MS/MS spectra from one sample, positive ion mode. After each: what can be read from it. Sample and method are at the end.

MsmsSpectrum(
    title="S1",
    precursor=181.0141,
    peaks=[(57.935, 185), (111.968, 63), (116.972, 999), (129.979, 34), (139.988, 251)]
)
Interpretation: Reads as inorganic or metal-containing ion. Confidence 0.80. tR 390 s.

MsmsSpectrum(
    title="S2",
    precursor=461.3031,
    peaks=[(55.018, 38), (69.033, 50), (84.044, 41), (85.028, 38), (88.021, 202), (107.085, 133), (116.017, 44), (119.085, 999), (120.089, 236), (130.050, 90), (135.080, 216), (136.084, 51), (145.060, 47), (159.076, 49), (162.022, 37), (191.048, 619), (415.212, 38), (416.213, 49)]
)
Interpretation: By mass alone: 135.080 C9H11O+, 130.050 C5H8NO3+, 119.085 C9H11+, 107.085 C8H11+. Ranked ion formulas (unconfirmed): C23H45N2O5S+ 0.30. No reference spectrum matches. tR 393 s.

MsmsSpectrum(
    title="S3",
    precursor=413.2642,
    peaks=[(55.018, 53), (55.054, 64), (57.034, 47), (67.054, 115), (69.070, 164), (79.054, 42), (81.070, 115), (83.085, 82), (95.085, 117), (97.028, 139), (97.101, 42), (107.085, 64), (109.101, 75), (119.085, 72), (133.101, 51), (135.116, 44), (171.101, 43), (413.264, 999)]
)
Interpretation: [M+Na]+ of C24H38O4; a weak lead is 3a,7k-chenodeoxy-cholic-acid, CC(CCC(=O)O)C1CCC2C3C(=O)CC4CC(O)CCC4(C)C3CCC12C or something close to it. A better scan would help confirm this. Confidence 0.52. tR 396 s.
Ranked candidates for C24H38O4 [M+Na]+: Apocholic acid, CC(CCC(=O)O)C1CCC2=C3CCC4CC(O)CCC4(C)C3CC(O)C21C (0.21); 3a,7k-chenodeoxy-cholic-acid, CC(CCC(=O)O)C1CCC2C3C(=O)CC4CC(O)CCC4(C)C3CCC12C (0.09); COC(=O)CC(C)C1CCC2C3C(O)CC4CC(=O)CCC4(C)C3CCC12C (0.04); 3beta,19-Dihydroxychol-5-en-24-oic Acid, CC(CCC(=O)O)C1CCC2C3CC=C4CC(O)CCC4(CO)C3CCC12C (0.03); none of these (0.63)
Peak assignments: 55.018 C3H3O+; 55.054 C4H7+; 57.034 C3H5O+; 67.054 C5H7+; 69.070 C5H9+; 79.054 C6H7+; 81.070 C6H9+; 83.085 C6H11+; 95.085 C7H11+; 97.028 C5H5O2+; 97.101 C7H13+; 107.085 C8H11+; 109.101 C8H13+; 119.085 C9H11+; 133.101 C10H13+; 135.116 C10H15+; 171.101 C9H15O3+; 413.264 precursor

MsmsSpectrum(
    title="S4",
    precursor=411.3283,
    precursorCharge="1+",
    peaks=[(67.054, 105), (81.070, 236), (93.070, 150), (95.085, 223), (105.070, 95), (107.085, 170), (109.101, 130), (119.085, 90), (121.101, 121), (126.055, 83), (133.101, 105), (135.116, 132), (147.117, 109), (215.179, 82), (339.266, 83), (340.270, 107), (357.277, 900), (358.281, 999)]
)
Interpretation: Tentative composition C24H44NO4+. What was isolated is the M+1 isotope of that ion. Confidence 0.70. tR 397 s.

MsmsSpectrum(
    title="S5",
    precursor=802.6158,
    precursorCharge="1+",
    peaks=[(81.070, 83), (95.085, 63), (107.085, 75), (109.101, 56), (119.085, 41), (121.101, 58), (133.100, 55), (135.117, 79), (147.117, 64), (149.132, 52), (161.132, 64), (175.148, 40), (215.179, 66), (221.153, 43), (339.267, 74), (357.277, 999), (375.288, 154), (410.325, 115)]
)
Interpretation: Tentative composition C48H84NO8+. This ion alone may not settle the call. Confidence 0.85. tR 397 s.
Peak assignments: 81.070 C6H9+; 95.085 C7H11+; 107.085 C8H11+; 109.101 C8H13+; 119.085 C9H11+; 121.101 C9H13+; 133.100 C10H13+; 135.117 C10H15+; 147.117 C11H15+; 149.132 C11H17+; 161.132 C12H17+; 175.148 C13H19+; 215.179 C16H23+; 221.153 C14H21O2+; 339.267 C24H35O+; 357.277 C24H37O2+; 375.288 C24H39O3+; 410.325 C24H44NO4+

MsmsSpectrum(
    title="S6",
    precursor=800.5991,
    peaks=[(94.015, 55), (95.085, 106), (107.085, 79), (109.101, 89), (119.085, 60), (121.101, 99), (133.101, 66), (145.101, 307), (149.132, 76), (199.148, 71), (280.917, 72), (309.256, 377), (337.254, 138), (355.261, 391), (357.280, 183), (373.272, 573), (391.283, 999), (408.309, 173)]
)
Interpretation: By mass alone: 149.132 C11H17+, 145.101 C11H13+, 133.101 C10H13+, 121.101 C9H13+, 119.085 C9H11+, 109.101 C8H13+, 107.085 C8H11+, 95.085 C7H11+. Formula: undetermined. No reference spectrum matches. tR 397 s.

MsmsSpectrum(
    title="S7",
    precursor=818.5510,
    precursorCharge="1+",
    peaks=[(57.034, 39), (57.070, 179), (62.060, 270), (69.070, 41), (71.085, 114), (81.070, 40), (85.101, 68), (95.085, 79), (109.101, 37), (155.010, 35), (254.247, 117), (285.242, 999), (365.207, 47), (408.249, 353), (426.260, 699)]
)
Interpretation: Tentative composition C48H77NNaO8+. This ion alone may not settle the call. Confidence 0.67. tR 398 s.
Peak assignments: 57.070 C4H9+; 62.060 C2H8NO+; 69.070 C5H9+; 71.085 C5H11+; 81.070 C6H9+; 85.101 C6H13+; 95.085 C7H11+; 254.247 C16H32NO+; 285.242 C17H33O3+; 365.207 C22H30NaO3+; 408.249 C24H35NNaO3+; 426.260 C24H37NNaO4+

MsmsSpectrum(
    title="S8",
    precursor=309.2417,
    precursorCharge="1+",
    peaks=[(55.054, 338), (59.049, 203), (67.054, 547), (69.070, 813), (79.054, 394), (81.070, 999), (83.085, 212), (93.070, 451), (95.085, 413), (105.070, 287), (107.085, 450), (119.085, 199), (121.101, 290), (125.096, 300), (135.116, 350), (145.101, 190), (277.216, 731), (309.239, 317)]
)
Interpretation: A weak lead: FA 18:3;O methyl ester, C19H32O3, [M+H]+. Confidence 0.63. tR 402 s.
Peak assignments: 55.054 C4H7+; 59.049 C3H7O+; 67.054 C5H7+; 69.070 C5H9+; 79.054 C6H7+; 81.070 C6H9+; 83.085 C6H11+; 93.070 C7H9+; 95.085 C7H11+; 105.070 C8H9+; 107.085 C8H11+; 119.085 C9H11+; 121.101 C9H13+; 125.096 C8H13O+; 135.116 C10H15+; 145.101 C11H13+; 277.216 C18H29O2+ loss of CH4O; 309.239 precursor

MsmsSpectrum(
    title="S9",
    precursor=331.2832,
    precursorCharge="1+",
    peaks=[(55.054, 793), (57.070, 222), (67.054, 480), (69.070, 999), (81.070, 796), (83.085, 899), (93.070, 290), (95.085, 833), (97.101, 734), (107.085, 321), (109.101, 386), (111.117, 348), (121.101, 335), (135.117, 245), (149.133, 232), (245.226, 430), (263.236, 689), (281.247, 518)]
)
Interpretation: [M+H]+ of C19H38O4; a weak lead is methyl 10,18-dihydroxyoctadecanoate, COC(=O)CCCCCCCCC(O)CCCCCCCCO or something close to it. Class: Fatty Acyls. Confidence 0.51. tR 403 s.
Ranked candidates for C19H38O4 [M+H]+: methyl 9,18-dihydroxyoctadecanoate, COC(=O)CCCCCCCC(O)CCCCCCCCCO (0.18); methyl 10,18-dihydroxyoctadecanoate, COC(=O)CCCCCCCCC(O)CCCCCCCCO (0.16); methyl 9,10-dihydroxyoctadecanoate, CCCCCCCCC(O)C(O)CCCCCCCC(=O)OC (0.04); none of these (0.62)
Peak assignments: 55.054 C4H7+; 57.070 C4H9+; 67.054 C5H7+; 69.070 C5H9+; 81.070 C6H9+; 83.085 C6H11+; 93.070 C7H9+; 95.085 C7H11+; 97.101 C7H13+; 107.085 C8H11+; 109.101 C8H13+; 111.117 C8H15+; 121.101 C9H13+; 135.117 C10H15+; 149.133 C11H17+; 245.226 C18H29+ loss of CH10O4; 263.236 C18H31O+ loss of CH8O3; 281.247 C18H33O2+ loss of CH6O2

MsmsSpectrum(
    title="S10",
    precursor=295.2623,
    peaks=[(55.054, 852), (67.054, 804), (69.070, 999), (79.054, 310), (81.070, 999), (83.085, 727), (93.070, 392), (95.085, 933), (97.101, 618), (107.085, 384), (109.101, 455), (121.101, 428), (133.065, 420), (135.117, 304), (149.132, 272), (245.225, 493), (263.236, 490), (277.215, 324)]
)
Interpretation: A weak lead: FA 18:1;O methyl ester, C19H36O3, [M+H-H2O]+. Confidence 0.65. tR 404 s.
Peak assignments: 55.054 C4H7+; 67.054 C5H7+; 69.070 C5H9+; 79.054 C6H7+; 81.070 C6H9+; 83.085 C6H11+; 93.070 C7H9+; 95.085 C7H11+; 97.101 C7H13+; 107.085 C8H11+; 109.101 C8H13+; 121.101 C9H13+; 135.117 C10H15+; 149.132 C11H17+; 245.225 C18H29+ loss of CH6O2; 263.236 C18H31O+ loss of CH4O

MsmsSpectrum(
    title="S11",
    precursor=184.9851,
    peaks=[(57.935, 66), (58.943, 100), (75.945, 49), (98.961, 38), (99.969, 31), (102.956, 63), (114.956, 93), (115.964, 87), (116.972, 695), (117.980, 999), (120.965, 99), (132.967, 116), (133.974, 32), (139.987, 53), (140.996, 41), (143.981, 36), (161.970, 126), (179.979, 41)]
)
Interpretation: Reads as inorganic or metal-containing ion. Confidence 0.80. tR 404 s.

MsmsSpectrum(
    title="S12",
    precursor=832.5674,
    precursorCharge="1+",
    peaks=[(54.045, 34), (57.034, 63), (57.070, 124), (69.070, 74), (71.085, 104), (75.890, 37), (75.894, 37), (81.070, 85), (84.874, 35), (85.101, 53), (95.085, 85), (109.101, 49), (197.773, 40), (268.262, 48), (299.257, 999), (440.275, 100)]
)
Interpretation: By mass alone: 95.085 C7H11+, 85.101 C6H13+, 81.070 C6H9+, 71.085 C5H11+, 69.070 C5H9+, 57.070 C4H9+, 57.034 C3H5O+. Formula: undetermined. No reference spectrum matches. tR 405 s.

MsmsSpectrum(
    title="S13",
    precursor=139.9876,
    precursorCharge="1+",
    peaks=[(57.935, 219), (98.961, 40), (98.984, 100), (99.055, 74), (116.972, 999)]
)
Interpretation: Reads as inorganic or metal-containing ion. A better scan would help confirm this. Confidence 0.78. tR 406 s.

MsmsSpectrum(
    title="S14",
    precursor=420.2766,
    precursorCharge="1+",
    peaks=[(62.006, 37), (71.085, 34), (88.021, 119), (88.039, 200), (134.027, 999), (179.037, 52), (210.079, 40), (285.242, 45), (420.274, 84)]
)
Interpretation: Tentative composition C21H42NO5S+. Confidence 0.58. tR 407 s.
Peak assignments: 88.021 C3H6NS+; 88.039 C3H6NO2+; 134.027 C4H8NO2S+; 179.037 C6H11O4S+; 210.079 C7H16NO4S+; 285.242 C17H33O3+; 420.274 precursor

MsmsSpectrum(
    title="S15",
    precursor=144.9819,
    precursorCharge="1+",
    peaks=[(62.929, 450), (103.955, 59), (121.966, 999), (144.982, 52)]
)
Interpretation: Reads as inorganic or metal-containing ion. A better scan would help confirm this. Confidence 0.78. tR 408 s.

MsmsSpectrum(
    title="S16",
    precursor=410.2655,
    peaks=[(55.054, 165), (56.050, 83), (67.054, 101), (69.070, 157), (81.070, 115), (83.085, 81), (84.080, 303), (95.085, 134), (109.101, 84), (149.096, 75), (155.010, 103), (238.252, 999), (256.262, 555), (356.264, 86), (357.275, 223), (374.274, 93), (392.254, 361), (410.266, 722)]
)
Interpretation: Likely the lipid LPE O-14:1 (C19H40NO6P, [M+H]+). Confidence 0.89. tR 409 s.
Peak assignments: 55.054 C4H7+; 56.050 C3H6N+; 67.054 C5H7+; 69.070 C5H9+; 81.070 C6H9+; 83.085 C6H11+; 84.080 C5H10N+; 95.085 C7H11+; 109.101 C8H13+; 149.096 C10H13O+; 155.010 C3H8O5P+; 238.252 C16H32N+; 256.262 C16H34NO+; 410.266 precursor

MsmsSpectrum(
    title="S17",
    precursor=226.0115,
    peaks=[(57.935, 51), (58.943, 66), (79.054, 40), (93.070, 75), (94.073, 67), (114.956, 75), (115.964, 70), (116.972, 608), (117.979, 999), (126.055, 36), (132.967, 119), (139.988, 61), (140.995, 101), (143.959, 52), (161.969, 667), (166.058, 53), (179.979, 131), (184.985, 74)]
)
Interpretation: Reads as inorganic or metal-containing ion. Confidence 0.80. tR 409 s.

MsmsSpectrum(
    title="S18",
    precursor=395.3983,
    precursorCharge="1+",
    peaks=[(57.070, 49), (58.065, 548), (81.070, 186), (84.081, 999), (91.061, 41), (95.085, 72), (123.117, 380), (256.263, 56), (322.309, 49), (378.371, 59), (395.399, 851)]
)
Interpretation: Likely N-(2,2,6,6-tetramethylpiperidin-4-yl)hexadecanamide, CCCCCCCCCCCCCCCC(=O)NC1CC(C)(C)NC(C)(C)C1 or a close isomer (C25H50N2O, [M+H]+). Class: Fatty Acyls. Confidence 0.71. tR 411 s.
Ranked candidates for C25H50N2O [M+H]+: N-(2,2,6,6-tetramethylpiperidin-4-yl)hexadecanamide, CCCCCCCCCCCCCCCC(=O)NC1CC(C)(C)NC(C)(C)C1 (0.71); none of these (0.29)
Peak assignments: 57.070 C4H9+; 58.065 C3H8N+; 81.070 C6H9+; 84.081 C5H10N+; 95.085 C7H11+; 123.117 C9H15+; 256.263 C16H34NO+; 322.309 C21H40NO+ loss of C4H11N; 378.371 C25H48NO+ loss of NH3; 395.399 precursor

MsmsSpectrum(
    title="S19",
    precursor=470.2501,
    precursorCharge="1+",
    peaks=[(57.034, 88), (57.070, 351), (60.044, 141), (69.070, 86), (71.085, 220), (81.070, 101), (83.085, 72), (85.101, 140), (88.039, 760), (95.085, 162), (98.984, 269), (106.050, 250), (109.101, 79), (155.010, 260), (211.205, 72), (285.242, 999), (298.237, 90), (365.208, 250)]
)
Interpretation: A weak lead: LPS 14:0, C20H40NO9P, [M+H]+. Confidence 0.59. tR 411 s.
Peak assignments: 57.034 C3H5O+; 57.070 C4H9+; 60.044 C2H6NO+; 69.070 C5H9+; 71.085 C5H11+; 81.070 C6H9+; 83.085 C6H11+; 85.101 C6H13+; 88.039 C3H6NO2+; 95.085 C7H11+; 98.984 H4O4P+; 106.050 C3H8NO3+; 109.101 C8H13+; 155.010 C3H8O5P+; 211.205 C14H27O+; 285.242 C17H33O3+; 298.237 C17H32NO3+; 365.208 C17H34O6P+

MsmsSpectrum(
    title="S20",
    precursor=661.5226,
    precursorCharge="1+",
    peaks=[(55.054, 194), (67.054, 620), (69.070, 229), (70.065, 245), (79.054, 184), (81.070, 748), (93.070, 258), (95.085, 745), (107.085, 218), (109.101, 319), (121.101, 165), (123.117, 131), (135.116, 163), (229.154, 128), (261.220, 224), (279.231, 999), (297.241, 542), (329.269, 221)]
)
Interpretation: By mass alone: 135.116 C10H15+, 123.117 C9H15+, 121.101 C9H13+, 109.101 C8H13+, 107.085 C8H11+, 95.085 C7H11+, 93.070 C7H9+, 81.070 C6H9+, 79.054 C6H7+, 70.065 C4H8N+, 69.070 C5H9+, 67.054 C5H7+, 55.054 C4H7+. Formula: undetermined. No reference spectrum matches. tR 414 s.

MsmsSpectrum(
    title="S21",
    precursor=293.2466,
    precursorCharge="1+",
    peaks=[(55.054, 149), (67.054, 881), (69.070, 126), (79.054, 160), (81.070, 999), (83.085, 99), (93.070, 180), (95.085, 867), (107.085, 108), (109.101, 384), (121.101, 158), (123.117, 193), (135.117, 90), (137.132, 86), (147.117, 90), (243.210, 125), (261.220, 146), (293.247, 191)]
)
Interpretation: A weak lead: FA 18:3 methyl ester, C19H32O2, [M+H]+. Confidence 0.59. tR 415 s.
Peak assignments: 55.054 C4H7+; 67.054 C5H7+; 69.070 C5H9+; 79.054 C6H7+; 81.070 C6H9+; 83.085 C6H11+; 93.070 C7H9+; 95.085 C7H11+; 107.085 C8H11+; 109.101 C8H13+; 121.101 C9H13+; 123.117 C9H15+; 135.117 C10H15+; 137.132 C10H17+; 147.117 C11H15+; 243.210 C18H27+ loss of CH6O2; 261.220 C18H29O+ loss of CH4O; 293.247 precursor

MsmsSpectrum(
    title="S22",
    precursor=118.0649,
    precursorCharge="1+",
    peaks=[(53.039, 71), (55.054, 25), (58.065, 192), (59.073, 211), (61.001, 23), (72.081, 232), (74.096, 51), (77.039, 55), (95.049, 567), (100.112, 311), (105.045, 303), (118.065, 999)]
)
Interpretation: Composition C8H8N+; not identified further. tR 416 s.

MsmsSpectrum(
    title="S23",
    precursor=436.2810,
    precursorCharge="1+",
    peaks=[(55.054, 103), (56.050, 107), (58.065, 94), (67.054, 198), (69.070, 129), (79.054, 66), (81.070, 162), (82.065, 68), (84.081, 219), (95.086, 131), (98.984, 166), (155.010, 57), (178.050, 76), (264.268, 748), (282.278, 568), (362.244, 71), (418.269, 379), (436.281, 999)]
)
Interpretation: Likely the lipid LPE O-16:2 (C21H42NO6P, [M+H]+). Confidence 0.75. tR 420 s.
Peak assignments: 55.054 C4H7+; 56.050 C3H6N+; 58.065 C3H8N+; 67.054 C5H7+; 69.070 C5H9+; 79.054 C6H7+; 81.070 C6H9+; 82.065 C5H8N+; 84.081 C5H10N+; 95.086 C7H11+; 98.984 H4O4P+; 155.010 C3H8O5P+; 178.050 C9H8NO3+; 264.268 C18H34N+; 282.278 C18H36NO+; 362.244 C18H37NO4P+ loss of C3H6O2; 418.269 C21H41NO5P+ loss of H2O; 436.281 precursor

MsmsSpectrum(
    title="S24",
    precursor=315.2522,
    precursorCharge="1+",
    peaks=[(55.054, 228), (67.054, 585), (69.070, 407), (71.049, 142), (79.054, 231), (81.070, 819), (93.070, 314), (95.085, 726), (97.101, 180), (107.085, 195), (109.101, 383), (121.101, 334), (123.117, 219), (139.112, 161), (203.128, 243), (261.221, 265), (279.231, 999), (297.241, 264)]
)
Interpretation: A weak lead: FA 18:1;O2, C18H34O4, [M+H]+. Confidence 0.55. tR 422 s.
Peak assignments: 55.054 C4H7+; 67.054 C5H7+; 69.070 C5H9+; 71.049 C4H7O+; 79.054 C6H7+; 81.070 C6H9+; 93.070 C7H9+; 95.085 C7H11+; 97.101 C7H13+; 107.085 C8H11+; 109.101 C8H13+; 121.101 C9H13+; 123.117 C9H15+; 139.112 C9H15O+; 203.128 C10H19O4+; 261.221 C18H29O+ loss of 3 H2O; 279.231 C18H31O2+ loss of 2 H2O; 297.241 C18H33O3+ loss of H2O

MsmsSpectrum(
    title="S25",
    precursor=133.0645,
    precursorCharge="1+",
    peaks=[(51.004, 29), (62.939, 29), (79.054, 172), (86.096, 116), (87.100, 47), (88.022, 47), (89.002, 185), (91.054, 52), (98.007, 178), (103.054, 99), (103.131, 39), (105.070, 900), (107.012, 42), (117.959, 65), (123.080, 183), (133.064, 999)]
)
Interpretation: Neutral losses: CO to 105.070, CH2O to 103.054. By mass alone: 105.070 C8H9+, 103.054 C8H7+, 91.054 C7H7+, 86.096 C5H12N+, 79.054 C6H7+. Formula: undetermined. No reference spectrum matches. tR 423 s.

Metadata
Source: Mus musculus
Acquired on: Q Exactive
Preparation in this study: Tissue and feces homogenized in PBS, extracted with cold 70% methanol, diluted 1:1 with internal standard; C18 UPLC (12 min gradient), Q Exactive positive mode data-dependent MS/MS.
Extract: 70% methanol
Material: feces
Study: BAAT knockout mouse metabolome
